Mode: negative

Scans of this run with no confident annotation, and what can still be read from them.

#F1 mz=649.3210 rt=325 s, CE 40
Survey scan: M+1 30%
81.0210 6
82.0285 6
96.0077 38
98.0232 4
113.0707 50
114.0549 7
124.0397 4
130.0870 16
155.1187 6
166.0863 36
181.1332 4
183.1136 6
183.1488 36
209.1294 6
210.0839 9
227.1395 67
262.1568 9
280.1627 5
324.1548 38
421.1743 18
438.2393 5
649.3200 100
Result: The ion at 324.1548 would be the monomer if this is a proton-bound dimer. Fragments with one fitting formula: 155.1187 C8H15N2O-, 130.0870 C6H12NO2-, 114.0549 C5H8NO2-.

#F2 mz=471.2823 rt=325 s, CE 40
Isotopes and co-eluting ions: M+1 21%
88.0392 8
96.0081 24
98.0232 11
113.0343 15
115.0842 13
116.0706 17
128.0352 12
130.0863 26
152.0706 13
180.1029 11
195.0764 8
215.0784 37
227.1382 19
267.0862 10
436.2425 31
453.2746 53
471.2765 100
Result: Formula candidates: C27H39N2O5- (score 0.30, explains 95%). Precursor loses H2O + NH3 to 436.2425. Fragments with one fitting formula: 116.0706 C5H10NO2-, 96.0081 C4H2NO2-, 88.0392 C3H6NO2-.

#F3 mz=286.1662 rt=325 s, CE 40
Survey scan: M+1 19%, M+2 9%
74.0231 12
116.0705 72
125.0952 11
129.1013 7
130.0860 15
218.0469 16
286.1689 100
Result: Formula candidates: C14H24NO5- (score 0.53, explains 74%). Top candidate: [M-H]- of C14H25NO5. If C14H24NO5-: peaks explained: 130.0860 C6H12NO2-, 125.0952 C8H13O-, 116.0705 C5H10NO2-, 74.0231 C2H4NO2-.
